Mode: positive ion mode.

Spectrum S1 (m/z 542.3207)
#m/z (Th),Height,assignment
316.1870,66,C14H26N3O5+
230.1588,120,
229.1548,1000,C11H21N2O3+
217.1185,79,C9H17N2O4+
215.1392,58,C10H19N2O3+
201.0873,104,C8H13N2O4+
183.0770,50,C8H11N2O3+
173.0926,82,C7H13N2O3+
155.0817,36,
136.0762,57,C8H10NO+
132.1024,58,C6H14NO2+
120.0811,93,C8H10N+
116.0707,52,C5H10NO2+
110.0714,65,C5H8N3+
86.0966,448,C5H12N+
84.0810,60,C5H10N+
72.0811,131,C4H10N+
70.0655,806,C4H8N+
Annotation?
C25H44N5O8+; most likely C25H43N5O8 as [M+H]+. No structure assigned. Confidence 0.79. tR 172 s.

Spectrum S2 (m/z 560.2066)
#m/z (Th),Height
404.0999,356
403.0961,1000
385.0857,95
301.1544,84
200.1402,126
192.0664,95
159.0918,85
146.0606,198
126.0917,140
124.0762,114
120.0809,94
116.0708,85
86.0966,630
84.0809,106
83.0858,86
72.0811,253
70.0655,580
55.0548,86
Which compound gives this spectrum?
Fragments with one fitting formula: 159.0918 C10H11N2+, 126.0917 C7H12NO+, 124.0762 C7H10NO+, 120.0809 C8H10N+, 116.0708 C5H10NO2+, 86.0966 C5H12N+, 84.0809 C5H10N+, 83.0858 C6H11+, 72.0811 C4H10N+, 70.0655 C4H8N+, 55.0548 C4H7+. Ranked ion formulas (unconfirmed): C27H34N3O8S+ 0.11. tR 169 s.

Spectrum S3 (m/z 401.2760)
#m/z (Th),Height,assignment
358.1740,280,
255.1317,316,
215.1393,91,C10H19N2O3+
211.1055,334,
205.0973,142,C11H13N2O2+
199.1448,133,C10H19N2O2+
188.0702,416,C11H10NO2+
171.1494,283,C9H19N2O+
171.1129,101,C8H15N2O2+
170.0604,93,C11H8NO+
159.0916,112,C10H11N2+
143.1184,170,C7H15N2O+
129.1027,121,C6H13N2O+
116.0708,121,C5H10NO2+
96.0421,101,
86.0966,1000,C5H12N+
72.0811,545,C4H10N+
70.0655,344,C4H8N+
Annotation?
C19H37N4O5+; most likely C19H36N4O5 as [M+H]+. No structure assigned. Likely class: Polypeptides. A better scan would help confirm this. Confidence 0.92. tR 167 s.

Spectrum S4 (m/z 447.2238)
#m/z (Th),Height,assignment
271.1472,31,
245.1859,205,C12H25N2O3+
215.1393,56,C10H19N2O3+
205.0978,81,C11H13N2O2+
203.0854,327,C16H11+
188.0711,141,C11H10NO2+
175.0902,266,
159.0920,65,C10H11N2+
127.0869,328,C6H11N2O+
120.0810,128,C8H10N+
104.0529,38,
91.8915,52,
87.0999,47,
86.0966,1000,C5H12N+
85.0285,29,
84.0809,41,C5H10N+
72.0811,36,
70.0654,96,C4H8N+
Annotation?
Tentatively CCC(C)C(NC(=O)C(N)CCC(=O)O)C(=O)NC(Cc1c[nH]c2ccccc12)C(=O)O or a related isomer (C22H30N4O6, [M+H]+). Likely class: Polypeptides. A better scan would help confirm this. Confidence 0.51. tR 174 s.

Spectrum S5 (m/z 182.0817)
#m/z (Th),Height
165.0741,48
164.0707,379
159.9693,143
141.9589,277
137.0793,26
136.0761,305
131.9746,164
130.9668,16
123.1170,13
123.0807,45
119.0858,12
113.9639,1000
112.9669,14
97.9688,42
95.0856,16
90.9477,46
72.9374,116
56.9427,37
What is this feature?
Best ion formula, uncertain: C9H12NO3+. Much of the strong signal is not assigned to this ion. tR 175 s.

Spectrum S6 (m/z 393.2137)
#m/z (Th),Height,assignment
263.1390,86,C14H19N2O3+
235.1442,86,C13H19N2O2+
235.1078,739,C12H15N2O3+
228.1344,193,C10H18N3O3+
201.1434,92,
200.1398,1000,C9H18N3O2+
183.1132,150,C9H15N2O2+
175.0868,149,C10H11N2O+
166.0866,177,C9H12NO2+
155.1180,200,C8H15N2O+
149.0237,150,C8H5O3+
141.1026,146,C7H13N2O+
136.0760,121,C8H10NO+
120.0810,684,C8H10N+
104.0529,99,
86.0965,986,C5H12N+
72.0811,106,C4H10N+
70.0655,205,C4H8N+
What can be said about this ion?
Tentatively Leu-Asn-Phe, CC(C)CC(N)C(=O)NC(CC(N)=O)C(=O)NC(Cc1ccccc1)C(=O)O or a related isomer (C19H28N4O5, [M+H]+). Likely class: Polypeptides. Confidence 0.52. tR 165 s.

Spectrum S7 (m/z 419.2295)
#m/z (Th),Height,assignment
306.1451,151,C15H20N3O4+
294.1580,258,C15H22N2O4+•
288.1350,140,C15H18N3O3+
260.1401,166,C14H18N3O2+
215.1393,361,C10H19N2O3+
205.0976,581,C11H13N2O2+
189.0744,126,
188.0711,1000,C11H10NO2+
187.1446,930,C9H19N2O2+
187.0870,142,C11H11N2O+
159.0919,247,C10H11N2+
142.1230,155,C8H16NO+
132.0813,128,C9H10N+
129.0664,112,C5H9N2O2+
120.0814,108,C8H10N+
86.0966,582,C5H12N+
74.0603,134,C3H8NO+
70.0655,147,C4H8N+
Best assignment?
Tentatively CCC(C)C(N)C(=O)NC(C(=O)NC(Cc1c[nH]c2ccccc12)C(=O)O)C(C)O or a related isomer (C21H30N4O5, [M+H]+). Likely class: Polypeptides. Confidence 0.52. tR 172 s.
Possible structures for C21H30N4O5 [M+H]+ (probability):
  0.34 CCC(C)C(N)C(=O)NC(C(=O)NC(Cc1c[nH]c2ccccc12)C(=O)O)C(C)O
  0.03 CCC(C)C(NC(=O)C(N)C(C)O)C(=O)NC(Cc1c[nH]c2ccccc12)C(=O)O
  0.63 something else

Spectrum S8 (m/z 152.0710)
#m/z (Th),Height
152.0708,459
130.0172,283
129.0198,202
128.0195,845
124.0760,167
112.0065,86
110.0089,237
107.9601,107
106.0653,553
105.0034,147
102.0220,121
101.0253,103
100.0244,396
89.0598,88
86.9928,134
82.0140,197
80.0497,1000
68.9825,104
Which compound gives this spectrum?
Ion formula C8H10NO2+; adduct and structure open. Much of the strong signal is not assigned to this ion. tR 173 s.

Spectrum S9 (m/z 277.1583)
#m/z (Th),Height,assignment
277.1558,342,precursor
259.1439,112,
247.1447,70,
217.1373,65,C10H21N2OS+ (loss of C2H4O2)
180.1022,97,C10H14NO2+ (loss of C2H11NOS)
146.1179,670,C7H16NO2+
136.0762,146,C8H10NO+
132.0812,85,C9H10N+
130.0867,106,C6H12NO2+
124.0761,151,C7H10NO+
120.0811,982,C8H10N+
104.0530,1000,C4H10NS+
86.0966,480,C5H12N+
84.0809,74,C5H10N+
74.0603,81,C3H8NO+
72.0812,103,C4H10N+
61.0111,93,C2H5S+
56.0500,371,C3H6N+
What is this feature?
C12H25N2O3S+; most likely C12H24N2O3S as [M+H]+. No structure assigned. Likely class: Carboxylic acids and derivatives. A better scan would help confirm this. Confidence 0.92. tR 168 s.

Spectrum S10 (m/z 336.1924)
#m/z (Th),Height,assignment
205.0616,178,C10H9N2O3+
182.0820,118,C9H12NO3+
180.1021,99,C10H14NO2+
177.1028,160,C10H13N2O+
177.0661,217,C9H9N2O2+
171.1132,129,C8H15N2O2+
166.0866,339,C9H12NO2+
164.0708,155,C9H10NO2+
162.0915,101,C10H12NO+
143.1183,1000,C7H15N2O+
126.0919,101,C7H12NO+
124.0763,144,C7H10NO+
120.0810,844,C8H10N+
86.0966,538,C5H12N+
84.0811,178,C5H10N+
75.0557,139,C2H7N2O+
72.0812,152,C4H10N+
70.0656,172,C4H8N+
What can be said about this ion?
Tentatively Gly-Leu-Phe, CC(C)CC(NC(=O)CN)C(=O)NC(Cc1ccccc1)C(=O)O or a related isomer (C17H25N3O4, [M+H]+). Confidence 0.51. tR 166 s.
Possible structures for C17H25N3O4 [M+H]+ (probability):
  0.24 Gly-Leu-Phe, CC(C)CC(NC(=O)CN)C(=O)NC(Cc1ccccc1)C(=O)O
  0.08 Gly-Ile-Phe, CCC(C)C(NC(=O)CN)C(=O)NC(Cc1ccccc1)C(=O)O
  0.04 Leu-Gly-Phe, CC(C)CC(N)C(=O)NCC(=O)NC(Cc1ccccc1)C(=O)O
  0.64 something else

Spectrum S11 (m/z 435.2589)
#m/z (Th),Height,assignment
254.1470,122,
253.1435,138,C14H21O4+
169.1225,69,C10H17O2+
151.1120,81,C10H15O+
145.1057,73,
144.1023,155,C7H14NO2+
131.0900,58,
130.0866,225,C6H12NO2+
123.1171,77,C9H15+
122.0273,59,
120.0810,93,C8H10N+
109.1014,52,C8H13+
86.0966,105,C5H12N+
86.0319,180,
85.0286,1000,C4H5O2+
84.0810,60,C5H10N+
81.0701,74,C6H9+
60.0813,167,C3H10N+
What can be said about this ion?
C22H35N4O5+; most likely C22H34N4O5 as [M+H]+. No structure assigned. A better scan would help confirm this. Confidence 0.81. tR 168 s.

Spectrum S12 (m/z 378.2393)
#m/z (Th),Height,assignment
267.1679,85,
265.1554,72,C14H21N2O3+
261.1600,177,C15H21N2O2+
234.1686,87,
233.1650,654,C14H21N2O+
185.1652,111,C10H21N2O+
133.0863,271,
121.0843,97,
120.0810,1000,C8H10N+
111.0442,86,C6H7O2+
99.0442,122,C5H7O2+
89.0598,654,
87.0999,69,
87.0442,228,C4H7O2+
86.0966,905,C5H12N+
72.0811,114,C4H10N+
70.0655,154,C4H8N+
69.0339,216,C4H5O+
What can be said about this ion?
Tentatively Leu-Phe-Val, CC(C)CC(N)C(=O)NC(Cc1ccccc1)C(=O)NC(C(=O)O)C(C)C or a related isomer (C20H31N3O4, [M+H]+). Confidence 0.50. tR 172 s.

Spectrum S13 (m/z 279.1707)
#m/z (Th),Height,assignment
279.1703,83,precursor
235.1080,88,C12H15N2O3+ (loss of C3H8)
233.1286,19,
219.1492,43,C13H19N2O+ (loss of C2H4O2)
217.0967,24,
181.1059,28,
180.1022,318,C10H14NO2+ (loss of C5H9NO)
147.1213,19,
146.1178,25,
132.1023,250,C6H14NO2+
121.0844,98,
120.0811,1000,C8H10N+
106.0488,24,
104.0530,30,
86.0966,61,C5H12N+
72.0811,375,C4H10N+
56.0500,33,
55.0548,27,
Which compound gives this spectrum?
C15H23N2O3+; most likely C15H22N2O3 as [M+H]+. No structure assigned. Likely class: Carboxylic acids and derivatives. Confidence 0.99. tR 167 s.
Possible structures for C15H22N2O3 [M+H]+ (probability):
  0.20 COC(=O)C(Cc1ccccc1)NC(=O)C(N)C(C)C
  0.80 something else

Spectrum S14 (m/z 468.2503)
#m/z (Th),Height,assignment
468.2499,342,precursor
322.2125,456,C17H28N3O3+
292.2022,449,C16H26N3O2+
234.1126,723,C13H16NO3+
221.1284,368,C12H17N2O2+
204.1023,612,C12H14NO2+
183.1133,185,C9H15N2O2+
177.0549,1000,C10H9O3+
147.0443,554,C9H7O2+
145.0288,263,C9H5O2+
120.0811,157,C8H10N+
116.0708,157,C5H10NO2+
101.0711,298,C4H9N2O+
86.0966,350,C5H12N+
84.0809,159,C5H10N+
84.0446,147,C4H6NO+
72.0811,597,C4H10N+
70.0655,399,C4H8N+
Identity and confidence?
Tentatively COc1cc(C=CC(=O)NCCCNCCCCNC(=O)C=Cc2ccc(O)cc2)ccc1O or a related isomer (C26H33N3O5, [M+H]+). Confidence 0.52. tR 171 s.
Possible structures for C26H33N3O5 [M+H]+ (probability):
  0.18 COc1cc(C=CC(=O)N(CCCCN)CCCNC(=O)C=Cc2ccc(O)cc2)ccc1O
  0.10 COc1cc(C=CC(=O)NCCCN(CCCCN)C(=O)C=Cc2ccc(O)cc2)ccc1O
  0.04 COc1cc(C=CC(=O)NCCCCNCCCNC(=O)C=Cc2ccc(O)cc2)ccc1O
  0.04 COc1cc(C=CC(=O)NCCCNCCCCNC(=O)C=Cc2ccc(O)cc2)ccc1O
  0.64 something else

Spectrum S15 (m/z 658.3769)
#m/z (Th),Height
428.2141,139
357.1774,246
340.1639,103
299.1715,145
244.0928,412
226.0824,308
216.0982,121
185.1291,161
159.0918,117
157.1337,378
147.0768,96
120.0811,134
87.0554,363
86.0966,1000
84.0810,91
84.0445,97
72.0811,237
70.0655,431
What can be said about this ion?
Fragments with one fitting formula: 159.0918 C10H11N2+, 157.1337 C8H17N2O+, 147.0768 C5H11N2O3+, 120.0811 C8H10N+, 87.0554 C3H7N2O+, 86.0966 C5H12N+, 84.0810 C5H10N+, 84.0445 C4H6NO+, 72.0811 C4H10N+, 70.0655 C4H8N+. tR 169 s.

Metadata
Organism or sample type: Homo sapiens
Acquired on: Q Exactive
Study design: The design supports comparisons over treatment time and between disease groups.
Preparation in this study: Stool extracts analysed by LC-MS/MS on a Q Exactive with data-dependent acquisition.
Sample: time: week 2; clinical group: inflammatory bowel disease; material: feces
Project: Untargeted Metabolomics Samples UCSD
